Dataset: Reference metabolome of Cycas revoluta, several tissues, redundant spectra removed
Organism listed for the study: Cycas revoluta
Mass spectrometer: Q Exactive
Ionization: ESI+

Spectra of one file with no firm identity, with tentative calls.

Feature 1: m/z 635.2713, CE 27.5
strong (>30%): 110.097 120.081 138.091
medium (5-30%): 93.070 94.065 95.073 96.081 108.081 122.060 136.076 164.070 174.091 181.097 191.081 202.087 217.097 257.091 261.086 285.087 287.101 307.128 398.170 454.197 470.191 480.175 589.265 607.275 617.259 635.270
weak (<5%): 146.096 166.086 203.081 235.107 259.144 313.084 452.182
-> Likely formula C33H38N4O9 ([M+H]+, ion C33H39N4O9+). (p = 0.87).
Peak formulas, by exact mass: 93.070 C7H9+; 94.065 C6H8N+; 96.081 C6H10N+; 108.081 C7H10N+; 110.097 C7H12N+; 120.081 C8H10N+; 122.060 C7H8NO+; 136.076 C8H10NO+; 138.091 C8H12NO+; 146.096 C10H12N+; 164.070 C9H10NO2+; 166.086 C9H12NO2+; 174.091 C11H12NO+; 181.097 C9H13N2O2+; 191.081 C10H11N2O2+; 203.081 C11H11N2O2+; 217.097 C12H13N2O2+; 235.107 C12H15N2O3+; 259.144 C15H19N2O2+; 261.086 C13H13N2O4+; 285.087 C15H13N2O4+; 307.128 C15H19N2O5+; 398.170 C21H24N3O5+; 452.182 C24H26N3O6+; 454.197 C24H28N3O6+; 470.191 C24H28N3O7+; 589.265 C32H37N4O7+ (CH2O2 lost); 607.275 C32H39N4O8+ (CO lost); 617.259 C33H37N4O8+ (H2O lost); 635.270 precursor

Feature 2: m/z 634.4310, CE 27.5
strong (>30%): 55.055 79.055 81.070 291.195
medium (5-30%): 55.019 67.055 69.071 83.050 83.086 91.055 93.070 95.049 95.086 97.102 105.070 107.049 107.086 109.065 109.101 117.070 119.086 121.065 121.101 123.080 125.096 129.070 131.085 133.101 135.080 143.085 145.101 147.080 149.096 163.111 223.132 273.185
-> Likely formula C36H56O8 ([M+NH4]+, ion C36H60NO8+). (p = 0.86).
Peak formulas, by exact mass: 55.019 C3H3O+; 55.055 C4H7+; 67.055 C5H7+; 69.071 C5H9+; 79.055 C6H7+; 81.070 C6H9+; 83.050 C5H7O+; 83.086 C6H11+; 91.055 C7H7+; 93.070 C7H9+; 95.049 C6H7O+; 95.086 C7H11+; 97.102 C7H13+; 105.070 C8H9+; 107.049 C7H7O+; 107.086 C8H11+; 109.065 C7H9O+; 109.101 C8H13+; 117.070 C9H9+; 119.086 C9H11+; 121.065 C8H9O+; 121.101 C9H13+; 123.080 C8H11O+; 125.096 C8H13O+; 129.070 C10H9+; 131.085 C10H11+; 133.101 C10H13+; 135.080 C9H11O+; 143.085 C11H11+; 145.101 C11H13+; 147.080 C10H11O+; 149.096 C10H13O+; 163.111 C11H15O+; 223.132 C13H19O3+; 273.185 C18H25O2+; 291.195 C18H27O3+

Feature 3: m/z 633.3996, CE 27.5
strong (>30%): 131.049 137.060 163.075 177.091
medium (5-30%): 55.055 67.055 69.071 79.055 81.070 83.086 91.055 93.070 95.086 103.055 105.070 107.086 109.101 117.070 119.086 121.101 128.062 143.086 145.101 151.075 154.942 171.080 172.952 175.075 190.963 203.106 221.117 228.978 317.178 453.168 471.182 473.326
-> Ion formula probably C36H57O9+. (p = 0.84).
Peak formulas, by exact mass: 55.055 C4H7+; 67.055 C5H7+; 69.071 C5H9+; 79.055 C6H7+; 81.070 C6H9+; 83.086 C6H11+; 91.055 C7H7+; 93.070 C7H9+; 95.086 C7H11+; 103.055 C8H7+; 105.070 C8H9+; 107.086 C8H11+; 109.101 C8H13+; 117.070 C9H9+; 119.086 C9H11+; 121.101 C9H13+; 128.062 C10H8+•; 131.049 C9H7O+; 137.060 C8H9O2+; 143.086 C11H11+; 145.101 C11H13+; 151.075 C9H11O2+; 163.075 C10H11O2+; 171.080 C12H11O+; 175.075 C11H11O2+; 177.091 C11H13O2+; 203.106 C13H15O2+; 221.117 C13H17O3+; 473.326 C29H45O5+

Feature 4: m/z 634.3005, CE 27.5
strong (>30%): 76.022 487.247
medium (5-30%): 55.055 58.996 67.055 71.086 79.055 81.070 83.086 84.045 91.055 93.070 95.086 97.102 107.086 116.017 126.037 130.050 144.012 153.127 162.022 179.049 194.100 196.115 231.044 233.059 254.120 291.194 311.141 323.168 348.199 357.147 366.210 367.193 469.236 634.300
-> By mass alone: 153.127 C10H17O+, 130.050 C5H8NO3+, 107.086 C8H11+, 97.102 C7H13+, 95.086 C7H11+, 93.070 C7H9+, 91.055 C7H7+, 84.045 C4H6NO+, 83.086 C6H11+, 81.070 C6H9+, 79.055 C6H7+, 71.086 C5H11+. Formula: undetermined. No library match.

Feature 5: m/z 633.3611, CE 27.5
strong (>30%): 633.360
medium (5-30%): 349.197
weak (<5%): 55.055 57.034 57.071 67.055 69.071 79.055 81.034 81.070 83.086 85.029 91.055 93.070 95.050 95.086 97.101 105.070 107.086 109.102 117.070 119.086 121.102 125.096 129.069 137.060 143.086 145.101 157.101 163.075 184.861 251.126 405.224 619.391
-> Likely formula C33H54O10 ([M+Na]+, ion C33H54NaO10+). (p = 0.84).
Peak formulas, by exact mass: 55.055 C4H7+; 57.034 C3H5O+; 57.071 C4H9+; 67.055 C5H7+; 69.071 C5H9+; 79.055 C6H7+; 81.034 C5H5O+; 81.070 C6H9+; 83.086 C6H11+; 85.029 C4H5O2+; 91.055 C7H7+; 93.070 C7H9+; 95.050 C6H7O+; 95.086 C7H11+; 97.101 C7H13+; 105.070 C8H9+; 107.086 C8H11+; 109.102 C8H13+; 117.070 C9H9+; 119.086 C9H11+; 121.102 C9H13+; 125.096 C8H13O+; 129.069 C10H9+; 137.060 C8H9O2+; 143.086 C11H11+; 145.101 C11H13+; 157.101 C12H13+; 163.075 C10H11O2+; 251.126 C12H20NaO4+; 349.197 C18H30NaO5+; 405.224 C21H34NaO6+; 633.360 precursor

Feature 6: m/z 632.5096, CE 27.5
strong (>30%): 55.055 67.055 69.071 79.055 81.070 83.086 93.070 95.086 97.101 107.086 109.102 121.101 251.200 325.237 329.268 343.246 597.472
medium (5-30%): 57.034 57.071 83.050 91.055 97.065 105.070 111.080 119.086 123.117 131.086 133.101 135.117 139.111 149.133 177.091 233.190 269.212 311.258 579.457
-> Ion formula probably C35H70NO8+.
Peak formulas, by exact mass: 55.055 C4H7+; 57.034 C3H5O+; 57.071 C4H9+; 67.055 C5H7+; 69.071 C5H9+; 79.055 C6H7+; 81.070 C6H9+; 83.050 C5H7O+; 83.086 C6H11+; 91.055 C7H7+; 93.070 C7H9+; 95.086 C7H11+; 97.065 C6H9O+; 97.101 C7H13+; 105.070 C8H9+; 107.086 C8H11+; 109.102 C8H13+; 111.080 C7H11O+; 119.086 C9H11+; 121.101 C9H13+; 123.117 C9H15+; 131.086 C10H11+; 133.101 C10H13+; 135.117 C10H15+; 139.111 C9H15O+; 149.133 C11H17+; 177.091 C11H13O2+; 233.190 C16H25O+; 251.200 C16H27O2+; 269.212 C16H29O3+; 311.258 C19H35O3+; 325.237 C19H33O4+; 329.268 C19H37O4+; 597.472 C35H65O7+ (H2O + NH3 lost)

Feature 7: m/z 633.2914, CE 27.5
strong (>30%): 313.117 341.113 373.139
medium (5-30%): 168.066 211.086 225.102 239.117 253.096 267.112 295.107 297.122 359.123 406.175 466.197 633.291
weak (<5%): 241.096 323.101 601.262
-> By mass alone: 168.066 C8H10NO3+. Formula: undetermined. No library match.

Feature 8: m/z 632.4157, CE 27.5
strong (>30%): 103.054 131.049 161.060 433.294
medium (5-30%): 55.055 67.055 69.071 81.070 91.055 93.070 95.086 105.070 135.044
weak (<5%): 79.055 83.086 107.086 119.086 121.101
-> Ion formula probably C36H58NO8+. (p = 0.66).
Peak formulas, by exact mass: 55.055 C4H7+; 67.055 C5H7+; 69.071 C5H9+; 79.055 C6H7+; 81.070 C6H9+; 83.086 C6H11+; 91.055 C7H7+; 93.070 C7H9+; 95.086 C7H11+; 103.054 C8H7+; 105.070 C8H9+; 107.086 C8H11+; 119.086 C9H11+; 121.101 C9H13+; 131.049 C9H7O+; 135.044 C8H7O2+; 161.060 C10H9O2+; 433.294 C26H41O5+

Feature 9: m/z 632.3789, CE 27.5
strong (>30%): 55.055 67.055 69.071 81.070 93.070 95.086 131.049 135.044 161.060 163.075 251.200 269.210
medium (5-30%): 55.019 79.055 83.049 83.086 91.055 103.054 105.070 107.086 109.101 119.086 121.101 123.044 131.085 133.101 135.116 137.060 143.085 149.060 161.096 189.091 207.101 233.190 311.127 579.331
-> Ion formula probably C35H54NO9+. (p = 0.60).
Peak formulas, by exact mass: 55.019 C3H3O+; 55.055 C4H7+; 67.055 C5H7+; 69.071 C5H9+; 79.055 C6H7+; 81.070 C6H9+; 83.049 C5H7O+; 83.086 C6H11+; 91.055 C7H7+; 93.070 C7H9+; 95.086 C7H11+; 103.054 C8H7+; 105.070 C8H9+; 107.086 C8H11+; 109.101 C8H13+; 119.086 C9H11+; 121.101 C9H13+; 123.044 C7H7O2+; 131.049 C9H7O+; 131.085 C10H11+; 133.101 C10H13+; 135.044 C8H7O2+; 135.116 C10H15+; 137.060 C8H9O2+; 143.085 C11H11+; 149.060 C9H9O2+; 161.060 C10H9O2+; 161.096 C11H13O+; 163.075 C10H11O2+; 189.091 C12H13O2+; 207.101 C12H15O3+; 233.190 C16H25O+; 251.200 C16H27O2+; 311.127 C19H19O4+; 579.331 C35H47O7+ (2 H2O + NH3 lost)

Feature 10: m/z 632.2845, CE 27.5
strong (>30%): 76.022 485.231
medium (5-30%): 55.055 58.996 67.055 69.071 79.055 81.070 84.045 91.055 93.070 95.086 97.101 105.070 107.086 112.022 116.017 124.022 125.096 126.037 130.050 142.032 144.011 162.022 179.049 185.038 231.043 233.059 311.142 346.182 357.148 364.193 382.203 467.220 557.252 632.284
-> By mass alone: 130.050 C5H8NO3+, 125.096 C8H13O+, 107.086 C8H11+, 105.070 C8H9+, 97.101 C7H13+, 95.086 C7H11+, 93.070 C7H9+, 91.055 C7H7+, 84.045 C4H6NO+, 81.070 C6H9+, 79.055 C6H7+, 69.071 C5H9+, 67.055 C5H7+. Formula: undetermined. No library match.

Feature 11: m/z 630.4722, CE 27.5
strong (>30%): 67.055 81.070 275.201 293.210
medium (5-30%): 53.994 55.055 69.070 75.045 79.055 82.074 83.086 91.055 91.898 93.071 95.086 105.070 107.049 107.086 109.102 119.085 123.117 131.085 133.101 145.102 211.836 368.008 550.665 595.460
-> Ion formula probably C38H64NO6+. (p = 0.86).
Peak formulas, by exact mass: 55.055 C4H7+; 67.055 C5H7+; 69.070 C5H9+; 75.045 C3H7O2+; 79.055 C6H7+; 81.070 C6H9+; 83.086 C6H11+; 91.055 C7H7+; 93.071 C7H9+; 95.086 C7H11+; 105.070 C8H9+; 107.049 C7H7O+; 107.086 C8H11+; 109.102 C8H13+; 119.085 C9H11+; 123.117 C9H15+; 131.085 C10H11+; 133.101 C10H13+; 145.102 C11H13+; 275.201 C18H27O2+; 595.460 C38H61NO4+•

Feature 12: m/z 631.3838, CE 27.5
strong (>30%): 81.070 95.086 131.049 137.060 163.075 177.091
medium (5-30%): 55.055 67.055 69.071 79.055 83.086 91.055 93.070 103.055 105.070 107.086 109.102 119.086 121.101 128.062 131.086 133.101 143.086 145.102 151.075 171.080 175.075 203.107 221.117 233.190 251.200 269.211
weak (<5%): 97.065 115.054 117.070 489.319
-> Ion formula probably C36H55O9+. (p = 0.84).
Peak formulas, by exact mass: 55.055 C4H7+; 67.055 C5H7+; 69.071 C5H9+; 79.055 C6H7+; 81.070 C6H9+; 83.086 C6H11+; 91.055 C7H7+; 93.070 C7H9+; 95.086 C7H11+; 97.065 C6H9O+; 103.055 C8H7+; 105.070 C8H9+; 107.086 C8H11+; 109.102 C8H13+; 115.054 C9H7+; 117.070 C9H9+; 119.086 C9H11+; 121.101 C9H13+; 131.049 C9H7O+; 131.086 C10H11+; 133.101 C10H13+; 137.060 C8H9O2+; 143.086 C11H11+; 145.102 C11H13+; 151.075 C9H11O2+; 163.075 C10H11O2+; 171.080 C12H11O+; 175.075 C11H11O2+; 177.091 C11H13O2+; 203.107 C13H15O2+; 221.117 C13H17O3+; 233.190 C16H25O+; 251.200 C16H27O2+; 269.211 C16H29O3+

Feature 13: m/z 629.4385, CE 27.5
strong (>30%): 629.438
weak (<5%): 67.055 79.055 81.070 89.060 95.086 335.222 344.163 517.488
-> Ion formula probably C36H62NaO7+. (p = 0.51).
Peak formulas, by exact mass: 67.055 C5H7+; 79.055 C6H7+; 81.070 C6H9+; 95.086 C7H11+; 335.222 C20H31O4+; 629.438 precursor

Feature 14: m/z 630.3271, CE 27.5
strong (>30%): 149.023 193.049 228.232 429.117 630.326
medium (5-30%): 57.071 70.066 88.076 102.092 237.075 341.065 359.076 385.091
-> Ranked ion formulas (unconfirmed): C34H48NO10+ (score 0.61, explains 86%). Under C34H48NO10+: fragments: 429.117 C22H21O9+, 385.091 C20H17O8+, 359.076 C18H15O8+, 341.065 C18H13O7+, 228.232 C14H30NO+, 193.049 C10H9O4+, 149.023 C8H5O3+, 57.071 C4H9+. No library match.

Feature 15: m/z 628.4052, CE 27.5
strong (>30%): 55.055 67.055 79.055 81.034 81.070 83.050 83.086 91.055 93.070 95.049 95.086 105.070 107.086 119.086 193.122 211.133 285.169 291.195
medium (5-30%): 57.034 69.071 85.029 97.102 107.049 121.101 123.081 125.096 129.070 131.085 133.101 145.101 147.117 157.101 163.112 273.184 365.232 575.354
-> Likely formula C33H54O10 ([M+NH4]+, ion C33H58NO10+). (p = 0.85).
Peak formulas, by exact mass: 55.055 C4H7+; 57.034 C3H5O+; 67.055 C5H7+; 69.071 C5H9+; 79.055 C6H7+; 81.034 C5H5O+; 81.070 C6H9+; 83.050 C5H7O+; 83.086 C6H11+; 85.029 C4H5O2+; 91.055 C7H7+; 93.070 C7H9+; 95.049 C6H7O+; 95.086 C7H11+; 97.102 C7H13+; 105.070 C8H9+; 107.049 C7H7O+; 107.086 C8H11+; 119.086 C9H11+; 121.101 C9H13+; 123.081 C8H11O+; 125.096 C8H13O+; 129.070 C10H9+; 131.085 C10H11+; 133.101 C10H13+; 145.101 C11H13+; 147.117 C11H15+; 157.101 C12H13+; 163.112 C11H15O+; 193.122 C12H17O2+; 211.133 C12H19O3+; 273.184 C18H25O2+; 291.195 C18H27O3+; 365.232 C21H33O5+

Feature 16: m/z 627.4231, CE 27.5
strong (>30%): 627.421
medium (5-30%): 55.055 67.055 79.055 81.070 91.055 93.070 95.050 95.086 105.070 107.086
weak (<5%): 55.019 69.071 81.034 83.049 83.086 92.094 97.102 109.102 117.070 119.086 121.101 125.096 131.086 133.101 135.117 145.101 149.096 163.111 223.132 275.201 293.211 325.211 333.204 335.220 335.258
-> Likely formula C36H60O7 ([M+Na]+, ion C36H60NaO7+). (p = 0.77).
Peak formulas, by exact mass: 55.019 C3H3O+; 55.055 C4H7+; 67.055 C5H7+; 69.071 C5H9+; 79.055 C6H7+; 81.034 C5H5O+; 81.070 C6H9+; 83.049 C5H7O+; 83.086 C6H11+; 91.055 C7H7+; 93.070 C7H9+; 95.050 C6H7O+; 95.086 C7H11+; 97.102 C7H13+; 105.070 C8H9+; 107.086 C8H11+; 109.102 C8H13+; 117.070 C9H9+; 119.086 C9H11+; 121.101 C9H13+; 125.096 C8H13O+; 131.086 C10H11+; 133.101 C10H13+; 135.117 C10H15+; 145.101 C11H13+; 149.096 C10H13O+; 163.111 C11H15O+; 223.132 C13H19O3+; 275.201 C18H27O2+; 293.211 C18H29O3+; 333.204 C18H30NaO4+; 335.220 C18H32NaO4+; 335.258 C21H35O3+; 627.421 precursor
